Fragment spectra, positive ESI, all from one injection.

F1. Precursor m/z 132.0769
58.9954 | 2.7%; 61.0110 | 22.5%; 70.0654 | 16.5%; 74.0238 | 55.6% C2H4NO2+; 75.0265 | 2.3%; 84.0444 | 2.1%; 85.0107 | 3.1%; 85.0284 | 5.8%; 85.0478 | 3.6%; 85.0842 | 3.1%; 86.0601 | 4.6%; 86.0965 | 12.2%; 87.0263 | 40.6%; 87.0553 | 15.2% C3H7N2O+; 88.0393 | 28.8% C3H6NO2+; 90.0549 | 100.0% C3H8NO2+; 91.0583 | 3.5%; 105.0005 | 2.5%; 105.0369 | 2.3%; 116.0343 | 5.9%; 116.0706 | 8.1%; 132.0769 | 61.1% C4H10N3O2+ precursor
-> [M+H]+ of C4H9N3O2; best candidate, uncertain: Creatine, CN(CC(=O)O)C(=N)N. Class: Carboxylic acids and derivatives. tR 0.3 min.
Ranked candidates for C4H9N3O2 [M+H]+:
  0.61 Creatine, CN(CC(=O)O)C(=N)N
  0.08 2-carbamimidamidopropanoic acid, CC(NC(=N)N)C(=O)O
  0.31 not listed

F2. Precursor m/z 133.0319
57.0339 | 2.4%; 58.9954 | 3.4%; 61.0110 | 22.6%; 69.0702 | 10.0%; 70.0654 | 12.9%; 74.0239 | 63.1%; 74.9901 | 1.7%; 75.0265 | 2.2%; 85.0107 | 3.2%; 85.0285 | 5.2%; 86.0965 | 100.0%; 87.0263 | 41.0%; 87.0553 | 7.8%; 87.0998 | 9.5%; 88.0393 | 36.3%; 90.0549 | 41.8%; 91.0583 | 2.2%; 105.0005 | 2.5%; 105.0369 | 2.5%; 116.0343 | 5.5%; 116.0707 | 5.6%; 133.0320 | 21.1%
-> Mass differences fit CH2O2 to 87.0263. Fragments with one fitting formula: 87.0553 C3H7N2O+, 85.0285 C4H5O2+, 69.0702 C5H9+. tR 0.3 min.

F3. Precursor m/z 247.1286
55.0547 | 5.6% C4H7+; 60.0561 | 2.8%; 70.0654 | 8.7% C4H8N+; 72.0810 | 100.0% C4H10N+; 73.0844 | 5.6%; 74.0603 | 6.2% C3H8NO+; 84.0445 | 5.4% C4H6NO+; 84.0808 | 23.6% C5H10N+; 86.0965 | 34.5% C5H12N+; 87.0998 | 2.5%; 102.0550 | 3.5%; 114.0663 | 5.7%; 118.0863 | 5.1% C5H12NO2+; 129.1024 | 9.2% C6H13N2O+; 130.0501 | 17.9% C5H8NO3+; 130.0865 | 4.4% C6H12NO2+; 133.0610 | 2.1%; 147.0766 | 18.3% C5H11N2O3+; 147.1129 | 6.7% C6H15N2O2+; 148.0606 | 33.2% C5H10NO4+; 175.1191 | 5.3%; 247.1288 | 7.5% C10H19N2O5+ precursor
-> Likely formula C10H18N2O5 ([M+H]+, ion C10H19N2O5+). Class: Carboxylic acids and derivatives. tR 0.3 min.
Ranked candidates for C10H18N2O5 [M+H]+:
  0.30 Val-Glu, CC(C)C(N)C(=O)NC(CCC(=O)O)C(=O)O
  0.04 gamma-glutamylvaline, CC(C)C(NC(=O)CCC(N)C(=O)O)C(=O)O
  0.66 not listed

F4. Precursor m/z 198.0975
69.0338 | 9.3% C4H5O+; 70.0654 | 19.2% C4H8N+; 82.0652 | 10.5% C5H8N+; 84.0809 | 44.0% C5H10N+; 85.0285 | 100.0% C4H5O2+; 86.0965 | 43.8% C5H12N+; 97.0284 | 15.2% C5H5O2+; 99.0553 | 8.2%; 109.0285 | 10.0% C6H5O2+; 110.0714 | 40.0%; 125.0348 | 10.0%; 127.0392 | 33.6% C6H7O3+; 128.0708 | 74.0%; 129.1023 | 10.7%; 145.0498 | 29.8% C6H9O4+; 152.0569 | 14.5%; 153.1024 | 12.4%; 155.0816 | 15.6%; 156.0768 | 8.6%; 181.0972 | 22.2%; 183.0766 | 16.6%; 183.1131 | 35.5%
-> Ion formula probably C6H16NO6+. This scan alone may not settle the call. tR 0.3 min.

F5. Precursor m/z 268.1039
69.0701 | 1.6%; 70.0654 | 2.9%; 72.0810 | 2.1%; 83.0604 | 2.0%; 84.0444 | 1.2%; 84.0808 | 17.0% C5H10N+; 86.0964 | 11.4%; 93.0447 | 1.6%; 110.0713 | 100.0% C5H8N3+; 111.0747 | 2.0%; 119.0492 | 1.2%; 129.1024 | 8.0%; 130.0865 | 1.5%; 136.0621 | 10.7% C5H6N5+; 136.0759 | 22.4% C8H10NO+; 137.0460 | 2.5%; 138.0664 | 4.0%; 156.0767 | 10.4% C6H10N3O2+; 170.0424 | 1.2%; 178.1339 | 3.8%; 223.1551 | 9.2%; 251.1500 | 9.8%
-> [M+H]+ of C10H13N5O4; best candidate, uncertain: Adenosine, Nc1ncnc2c1ncn2C1OC(CO)C(O)C1O. Class: Purine nucleosides. This scan alone may not settle the call. tR 0.3 min.
Ranked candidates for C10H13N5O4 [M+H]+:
  0.67 Adenosine, Nc1ncnc2c1ncn2C1OC(CO)C(O)C1O
  0.33 not listed

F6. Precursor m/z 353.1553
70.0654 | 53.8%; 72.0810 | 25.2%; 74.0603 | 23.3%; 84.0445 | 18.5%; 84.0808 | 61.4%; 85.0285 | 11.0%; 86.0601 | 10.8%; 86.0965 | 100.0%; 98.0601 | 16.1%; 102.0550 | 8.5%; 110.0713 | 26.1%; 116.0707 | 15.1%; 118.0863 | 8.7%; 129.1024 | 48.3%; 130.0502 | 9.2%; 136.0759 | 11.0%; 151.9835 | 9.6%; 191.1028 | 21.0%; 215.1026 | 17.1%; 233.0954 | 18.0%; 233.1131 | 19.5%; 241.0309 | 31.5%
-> Tentative formulas, best first: C13H25N2O9+ (score 0.61, explains 87%). Under C13H25N2O9+: peaks explained: 241.0309 C5H9N2O9+, 233.1131 C9H17N2O5+, 215.1026 C9H15N2O4+, 191.1028 C7H15N2O4+, 151.9835 C2H2NO7+, 136.0759 C8H10NO+, 130.0502 C5H8NO3+, 129.1024 C6H13N2O+, 118.0863 C5H12NO2+, 116.0707 C5H10NO2+, 102.0550 C4H8NO2+, 98.0601 C5H8NO+, 86.0965 C5H12N+, 86.0601 C4H8NO+, 85.0285 C4H5O2+, 84.0808 C5H10N+, 84.0445 C4H6NO+, 74.0603 C3H8NO+, 72.0810 C4H10N+, 70.0654 C4H8N+. Mass differences fit C6H10O5 to 191.1028. tR 0.3 min.

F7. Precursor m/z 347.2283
60.0448 | 4.4% C2H6NO+; 70.0654 | 6.2% C4H8N+; 72.0810 | 30.2% C4H10N+; 84.0445 | 5.7% C4H6NO+; 84.0808 | 30.2% C5H10N+; 86.0965 | 32.5% C5H12N+; 102.0550 | 5.5% C4H8NO2+; 129.1024 | 100.0% C6H13N2O+; 130.0501 | 8.2% C5H8NO3+; 130.1058 | 6.9%; 136.0620 | 8.1%; 147.0765 | 9.6% C5H11N2O3+; 173.1286 | 8.9% C8H17N2O2+; 198.1240 | 4.6% C9H16N3O2+; 201.1237 | 9.9% C9H17N2O3+; 215.1389 | 8.3% C10H19N2O3+; 216.1341 | 16.7% C9H18N3O3+; 217.0817 | 4.7% C8H13N2O5+; 229.1182 | 5.9% C10H17N2O4+; 234.1447 | 3.7%; 243.1338 | 4.6% C11H19N2O4+; 347.2287 | 12.3% C15H31N4O5+ precursor
-> [M+H]+ of C15H30N4O5; a weak lead is Lys-Ile-Ser, CCC(C)C(NC(=O)C(N)CCCCN)C(=O)NC(CO)C(=O)O or something close to it. tR 0.4 min.

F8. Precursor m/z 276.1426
60.0448 | 17.8% C2H6NO+; 70.0654 | 26.0% C4H8N+; 72.0810 | 100.0% C4H10N+; 84.0445 | 16.5% C4H6NO+; 84.0808 | 58.5% C5H10N+; 86.0601 | 12.3% C4H8NO+; 86.0965 | 83.1% C5H12N+; 88.0394 | 13.9% C3H6NO2+; 110.0714 | 19.2% C5H8N3+; 120.0809 | 13.5% C8H10N+; 129.1024 | 39.9% C6H13N2O+; 131.0817 | 23.3% C5H11N2O2+; 132.1021 | 15.4% C6H14NO2+; 143.1181 | 60.0% C7H15N2O+; 159.0764 | 14.0% C7H10N3Na+•; 159.1127 | 39.6% C7H15N2O2+; 177.0870 | 26.4%; 187.1079 | 17.5% C9H14N3Na+•; 212.1284 | 11.2%; 230.1386 | 30.3% C10H17N5Na+; 258.1332 | 32.3% C11H17N5NaO+; 276.1436 | 25.6% C11H19N5NaO2+ precursor
-> Ion formula probably C11H19N5NaO2+. This ion alone may not settle the call. tR 0.4 min.

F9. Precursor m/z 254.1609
70.0653 | 3.1%; 84.0808 | 1.1%; 98.0600 | 1.9%; 125.0711 | 2.6%; 136.0759 | 2.4%; 166.1340 | 1.2%; 167.1179 | 7.7% C9H15N2O+; 194.1292 | 15.4% C10H16N3O+; 195.1131 | 97.7% C10H15N2O2+; 196.1166 | 11.1%; 212.1393 | 1.1%; 237.1344 | 6.5% C11H17N4O2+; 254.1609 | 100.0% C11H20N5O2+ precursor
-> [M+H]+ of C11H19N5O2; a weak lead is Verpacamide A, NC(N)=NCCCC1NC(=O)C2CCCN2C1=O or something close to it. tR 0.4 min.
Ranked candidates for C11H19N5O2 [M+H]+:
  0.60 Verpacamide A, NC(N)=NCCCC1NC(=O)C2CCCN2C1=O
  0.40 not listed

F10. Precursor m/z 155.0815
70.0654 | 19.4% C4H8N+; 71.0687 | 0.7%; 72.9374 | 0.6%; 82.0652 | 6.3% C5H8N+; 85.0397 | 0.6%; 95.0603 | 0.6%; 98.0600 | 1.9% C5H8NO+; 99.0917 | 4.8% C5H11N2+; 110.0602 | 1.1% C6H8NO+; 110.0713 | 8.3%; 113.9638 | 1.0%; 115.0867 | 0.9%; 127.0868 | 18.0% C6H11N2O+; 128.0901 | 1.2%; 137.0712 | 1.6% C7H9N2O+; 138.0551 | 0.6%; 155.0815 | 100.0% C7H11N2O2+ precursor
-> Likely Cyclo-prolylglycine, O=C1NCC(=O)N2CCCC12 or a close isomer (C7H10N2O2, [M+H]+). tR 0.4 min.
Ranked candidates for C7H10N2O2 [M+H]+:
  0.86 Cyclo-prolylglycine, O=C1NCC(=O)N2CCCC12
  0.14 not listed

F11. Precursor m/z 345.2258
70.0654 | 16.3% C4H8N+; 72.0810 | 100.0% C4H10N+; 84.0444 | 5.0% C4H6NO+; 84.0808 | 15.4% C5H10N+; 86.0964 | 21.7% C5H12N+; 110.0714 | 3.4%; 112.0870 | 3.2%; 129.1024 | 18.0% C6H13N2O+; 130.0500 | 7.8% C5H8NO3+; 140.0821 | 3.8%; 147.0766 | 9.4% C5H11N2O3+; 148.0605 | 15.9% C5H10NO4+; 152.0567 | 4.3% C5H6N5O+; 171.1492 | 69.9% C9H19N2O+; 172.1525 | 4.5%; 173.1286 | 4.3% C8H17N2O2+; 185.1650 | 6.2% C10H21N2O+; 197.1036 | 6.0% C8H13N4O2+; 199.1444 | 26.2% C10H19N2O2+; 232.1403 | 24.9% C8H18N5O3+; 247.1287 | 9.3%; 345.2244 | 23.6% C14H29N6O4+ precursor
-> Likely formula C14H28N6O4 ([M+H]+, ion C14H29N6O4+). This scan alone may not settle the call. tR 0.4 min.

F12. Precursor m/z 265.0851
56.0499 | 37.1% C3H6N+; 70.0290 | 83.7% C3H4NO+; 70.0654 | 69.3% C4H8N+; 72.0810 | 33.7% C4H10N+; 74.0238 | 24.7% C2H4NO2+; 84.0444 | 12.0% C4H6NO+; 84.0808 | 80.8% C5H10N+; 86.0965 | 89.8% C5H12N+; 88.0393 | 14.6% C3H6NO2+; 102.0550 | 11.6% C4H8NO2+; 104.0528 | 84.4% C4H10NS+; 110.0714 | 27.3%; 112.0870 | 11.6%; 120.0809 | 21.2% C8H10N+; 122.0714 | 28.5%; 129.1023 | 42.7% C6H13N2O+; 133.0319 | 63.4% C5H9O2S+; 150.0583 | 95.3% C5H12NO2S+; 154.0499 | 17.2% C7H8NO3+; 171.0764 | 100.0% C7H11N2O3+; 219.0796 | 36.4% C8H15N2O3S+; 265.0851 | 29.3% C9H17N2O5S+ precursor
-> Likely CSCCC(NC(=O)CC(N)C(=O)O)C(=O)O (C9H16N2O5S, [M+H]+). tR 0.4 min.
Ranked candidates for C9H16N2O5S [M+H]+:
  0.76 CSCCC(NC(=O)CC(N)C(=O)O)C(=O)O
  0.24 not listed

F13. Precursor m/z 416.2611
60.0560 | 12.8%; 70.0654 | 100.0% C4H8N+; 72.0810 | 39.3% C4H10N+; 74.0602 | 8.3% C3H8NO+; 84.0445 | 18.4% C4H6NO+; 84.0809 | 58.0% C5H10N+; 86.0965 | 61.5% C5H12N+; 101.0710 | 8.8% C4H9N2O+; 110.0714 | 13.7% C5H8N3+; 112.0870 | 20.8% C5H10N3+; 115.0867 | 13.2% C5H11N2O+; 116.0708 | 18.9% C5H10NO2+; 129.1024 | 79.9% C6H13N2O+; 140.0820 | 9.9% C6H10N3O+; 157.1084 | 31.0% C6H13N4O+; 169.1337 | 10.4% C9H17N2O+; 175.1190 | 12.3% C6H15N4O2+; 197.1287 | 8.6% C10H17N2O2+; 215.1389 | 11.4% C10H19N2O3+; 286.1512 | 11.0% C11H20N5O4+; 303.1773 | 26.8% C11H23N6O4+; 416.2614 | 68.9% C17H34N7O5+ precursor
-> [M+H]+ of C17H33N7O5; a weak lead is Ile-Gln-Arg, CCC(C)C(N)C(=O)NC(CCC(N)=O)C(=O)NC(CCCN=C(N)N)C(=O)O or something close to it. Class: Polypeptides. tR 0.4 min.

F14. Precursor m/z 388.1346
60.0560 | 9.0%; 70.0654 | 43.5% C4H8N+; 72.0810 | 12.6% C4H10N+; 84.0444 | 33.4% C4H6NO+; 84.0808 | 33.9% C5H10N+; 86.0965 | 100.0% C5H12N+; 102.0550 | 13.8% C4H8NO2+; 112.0870 | 10.1% C5H10N3+; 129.1024 | 57.2% C6H13N2O+; 130.0501 | 17.6% C5H8NO3+; 131.1181 | 17.0% C6H15N2O+; 147.0765 | 6.6% C5H11N2O3+; 148.0606 | 23.5% C5H10NO4+; 157.1083 | 6.8%; 213.1347 | 7.6%; 225.1233 | 7.8% C11H17N2O3+; 241.0818 | 9.0% C10H13N2O5+; 242.1497 | 19.7% C11H20N3O3+; 258.1084 | 12.2% C10H16N3O5+; 259.0923 | 8.2% C10H15N2O6+; 259.1401 | 5.6%; 276.1667 | 15.3%
-> Likely formula C15H21N3O9 ([M+H]+, ion C15H22N3O9+). tR 0.4 min.
Ranked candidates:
  0.10 O=C(O)CCC(NC(=O)C(CCC(=O)O)NC(=O)C1CCC(=O)N1)C(=O)O as [M+H]+ (in silico)
  0.08 H-Glu-Glu-Glu-OH, NC(CCC(=O)O)C(=O)NC(CCC(=O)O)C(=O)NC(CCC(=O)O)C(=O)O as [M+H-H2O]+
  0.82 not listed

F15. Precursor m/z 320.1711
60.0560 | 8.1%; 70.0654 | 26.4% C4H8N+; 72.0810 | 20.2% C4H10N+; 84.0445 | 5.4% C4H6NO+; 84.0808 | 19.1% C5H10N+; 86.0965 | 19.6% C5H12N+; 98.0600 | 8.9% C5H8NO+; 110.0714 | 7.4% C5H8N3+; 112.0870 | 4.2% C5H10N3+; 120.0809 | 4.2% C8H10N+; 129.1024 | 12.2% C6H13N2O+; 136.0760 | 7.5% C8H10NO+; 155.0815 | 4.0% C7H11N2O2+; 172.1526 | 4.1%; 173.1285 | 4.3% C8H17N2O2+; 175.1191 | 6.8% C6H15N4O2+; 233.1284 | 21.1% C13H17N2O2+; 260.1394 | 5.6% C14H18N3O2+; 261.1232 | 81.7% C14H17N2O3+; 262.1268 | 13.5%; 303.1449 | 14.8% C15H19N4O3+; 320.1715 | 100.0% C15H22N5O3+ precursor
-> [M+H]+ of C15H21N5O3; a weak lead is N=C(N)NCCCC1NC(=O)C(Cc2ccc(O)cc2)NC1=O or something close to it. tR 0.4 min.
Ranked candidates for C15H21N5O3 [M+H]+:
  0.67 N=C(N)NCCCC1NC(=O)C(Cc2ccc(O)cc2)NC1=O
  0.33 not listed

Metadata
Source: Parabacteroides merdae
Acquired on: Q Exactive
Preparation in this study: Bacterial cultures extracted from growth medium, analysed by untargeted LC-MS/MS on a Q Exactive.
Sample metadata: material: bacterial culture; strain: G000433955 | Parabacteroides merdae CL03T12C32; treatment: no bile acids (control); time: 0 h
Data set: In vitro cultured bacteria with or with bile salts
Keywords: Bile acids, Mono-culture
